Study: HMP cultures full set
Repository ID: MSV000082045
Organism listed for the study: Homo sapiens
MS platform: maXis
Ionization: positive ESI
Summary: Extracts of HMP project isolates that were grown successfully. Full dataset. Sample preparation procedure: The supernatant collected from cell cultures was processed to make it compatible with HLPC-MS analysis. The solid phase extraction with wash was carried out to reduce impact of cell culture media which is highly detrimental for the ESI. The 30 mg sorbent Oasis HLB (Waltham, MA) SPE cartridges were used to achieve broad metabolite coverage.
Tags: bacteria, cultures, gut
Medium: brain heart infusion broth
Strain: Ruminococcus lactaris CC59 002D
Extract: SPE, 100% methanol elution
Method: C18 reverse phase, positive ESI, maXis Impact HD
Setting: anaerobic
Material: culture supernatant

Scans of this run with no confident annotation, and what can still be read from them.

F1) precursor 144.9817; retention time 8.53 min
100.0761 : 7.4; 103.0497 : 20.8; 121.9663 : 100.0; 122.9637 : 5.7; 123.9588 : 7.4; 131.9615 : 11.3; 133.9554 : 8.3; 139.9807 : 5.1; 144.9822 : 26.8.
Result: Likely inorganic or metal-containing ion. Estimated probability 0.80.

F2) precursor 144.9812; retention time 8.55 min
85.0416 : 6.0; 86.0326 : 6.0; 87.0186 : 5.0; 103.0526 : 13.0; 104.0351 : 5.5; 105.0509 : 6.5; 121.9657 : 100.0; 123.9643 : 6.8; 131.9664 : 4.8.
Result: Likely inorganic or metal-containing ion. Estimated probability 0.80.

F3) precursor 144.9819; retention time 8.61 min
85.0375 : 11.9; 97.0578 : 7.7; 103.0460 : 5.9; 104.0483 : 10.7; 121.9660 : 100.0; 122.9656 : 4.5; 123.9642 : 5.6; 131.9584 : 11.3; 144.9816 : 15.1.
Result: Likely inorganic or metal-containing ion. Estimated probability 0.80.

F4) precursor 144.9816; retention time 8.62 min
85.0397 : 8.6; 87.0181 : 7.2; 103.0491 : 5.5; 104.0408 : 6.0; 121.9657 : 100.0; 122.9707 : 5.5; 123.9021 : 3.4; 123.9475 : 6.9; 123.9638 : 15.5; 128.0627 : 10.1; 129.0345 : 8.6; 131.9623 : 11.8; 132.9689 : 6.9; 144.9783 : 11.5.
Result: Likely inorganic or metal-containing ion. Estimated probability 0.80.

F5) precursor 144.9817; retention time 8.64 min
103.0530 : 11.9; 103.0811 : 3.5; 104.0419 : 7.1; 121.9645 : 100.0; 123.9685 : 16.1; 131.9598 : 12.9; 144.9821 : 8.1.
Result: Likely inorganic or metal-containing ion. Estimated probability 0.80.

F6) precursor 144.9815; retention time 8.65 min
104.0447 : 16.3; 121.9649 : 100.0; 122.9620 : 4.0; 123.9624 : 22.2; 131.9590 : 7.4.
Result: C2H7ClO3P+; most likely C2H6ClO3P as [M+H]+. No structure assigned. Much of the strong signal is not assigned to this ion.

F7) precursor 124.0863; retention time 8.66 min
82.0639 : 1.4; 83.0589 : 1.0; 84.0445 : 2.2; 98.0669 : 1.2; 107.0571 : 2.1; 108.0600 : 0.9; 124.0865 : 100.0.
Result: Ion formula C6H10N3+; adduct and structure open.

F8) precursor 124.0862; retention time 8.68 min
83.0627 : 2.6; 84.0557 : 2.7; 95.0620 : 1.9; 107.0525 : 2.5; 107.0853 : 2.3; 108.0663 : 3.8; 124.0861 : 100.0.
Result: Tentative composition C6H10N3+.

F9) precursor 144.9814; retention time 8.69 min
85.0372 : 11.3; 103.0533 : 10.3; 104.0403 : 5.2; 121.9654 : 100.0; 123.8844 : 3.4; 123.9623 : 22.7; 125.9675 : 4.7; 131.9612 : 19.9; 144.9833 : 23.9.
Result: Likely inorganic or metal-containing ion. Estimated probability 0.80.

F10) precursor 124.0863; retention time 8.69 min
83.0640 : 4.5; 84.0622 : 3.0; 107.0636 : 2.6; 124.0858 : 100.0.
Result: Ion formula C6H10N3+; adduct and structure open. A better scan would help confirm this.

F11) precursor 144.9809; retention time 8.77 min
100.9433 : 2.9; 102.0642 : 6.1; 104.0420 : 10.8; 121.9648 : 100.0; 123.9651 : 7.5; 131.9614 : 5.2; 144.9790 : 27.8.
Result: Likely inorganic or metal-containing ion. Estimated probability 0.80.

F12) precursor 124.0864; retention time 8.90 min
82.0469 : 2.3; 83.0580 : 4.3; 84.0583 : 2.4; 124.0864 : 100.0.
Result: Tentative composition C6H10N3+.

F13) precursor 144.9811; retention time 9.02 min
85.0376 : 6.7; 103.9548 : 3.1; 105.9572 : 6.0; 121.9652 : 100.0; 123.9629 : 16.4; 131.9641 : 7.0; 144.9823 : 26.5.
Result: Likely inorganic or metal-containing ion. Estimated probability 0.80.

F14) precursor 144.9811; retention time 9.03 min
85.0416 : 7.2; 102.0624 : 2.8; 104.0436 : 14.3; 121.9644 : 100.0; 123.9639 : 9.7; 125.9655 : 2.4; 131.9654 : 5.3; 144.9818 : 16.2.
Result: Tentative composition C2H7ClO3P+. A better scan would help confirm this. Much of the strong signal is not assigned to this ion.

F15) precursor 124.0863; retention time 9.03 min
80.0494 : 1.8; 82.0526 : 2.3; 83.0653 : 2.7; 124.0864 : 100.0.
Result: C6H10N3+; most likely C6H9N3 as [M+H]+. No structure assigned. Estimated probability 0.89.
Peaks:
  80.0494 C5H6N+ loss of CH4N2
  124.0864 C6H10N3+ (precursor)
Candidates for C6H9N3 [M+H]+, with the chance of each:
  3a,4,7,7a-tetrahydro-3H-imidazo[4,5-c]pyridine, C1=NCC2NC=NC2C1: 0.14
  N-(2H-pyrimidin-1-yl)ethanimine, CC=NN1C=CC=NC1: 0.04
  5,7-dimethyl-1H-1,2,4-triazepine, CC1=CC(C)=NC=NN1: 0.04
  something else: 0.78

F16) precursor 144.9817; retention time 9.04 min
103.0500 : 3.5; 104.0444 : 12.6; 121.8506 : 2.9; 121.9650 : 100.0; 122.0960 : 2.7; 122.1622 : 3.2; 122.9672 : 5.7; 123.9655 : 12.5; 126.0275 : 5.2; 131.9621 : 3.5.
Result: Likely inorganic or metal-containing ion. Estimated probability 0.80.

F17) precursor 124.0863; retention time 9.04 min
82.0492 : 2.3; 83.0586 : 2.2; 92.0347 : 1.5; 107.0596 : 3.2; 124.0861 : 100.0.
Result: Ion formula C6H10N3+; adduct and structure open.

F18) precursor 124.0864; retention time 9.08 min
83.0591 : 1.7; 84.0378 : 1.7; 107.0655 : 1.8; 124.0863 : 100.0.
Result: Ion formula C6H10N3+; adduct and structure open. A better scan would help confirm this.

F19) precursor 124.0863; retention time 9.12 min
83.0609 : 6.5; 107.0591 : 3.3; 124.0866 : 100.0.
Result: Ion formula C6H10N3+; adduct and structure open. A better scan would help confirm this. Estimated probability 0.97.
Peaks:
  83.0609 C4H7N2+ loss of C2H3N
  107.0591 C6H7N2+ loss of NH3
  124.0866 C6H10N3+ (precursor)

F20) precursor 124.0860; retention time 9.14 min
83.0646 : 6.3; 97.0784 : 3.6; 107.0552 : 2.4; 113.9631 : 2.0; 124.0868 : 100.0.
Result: Tentative composition C6H10N3+.

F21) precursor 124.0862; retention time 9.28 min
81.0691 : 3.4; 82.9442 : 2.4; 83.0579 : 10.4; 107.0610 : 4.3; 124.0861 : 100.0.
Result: Ion formula C6H10N3+; adduct and structure open.

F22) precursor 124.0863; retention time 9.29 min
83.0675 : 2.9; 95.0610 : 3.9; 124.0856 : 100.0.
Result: C6H10N3+; most likely C6H9N3 as [M+H]+. No structure assigned. A better scan would help confirm this. Estimated probability 0.83.
Peaks:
  95.0610 C5H7N2+ loss of CH3N
  124.0856 C6H10N3+ (precursor)
Candidates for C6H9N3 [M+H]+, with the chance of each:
  1,5,6,7-tetrahydroimidazo[1,2-a]pyrazine, C1=CN2CCNC=C2N1: 0.05
  1,5,6,7-tetrahydroimidazo[1,5-c]pyrimidine, C1=NCC2=CCNCN12: 0.03
  2,4,6-trimethyl-1,3,5-triazine, Cc1nc(C)nc(C)n1: 0.03
  something else: 0.89
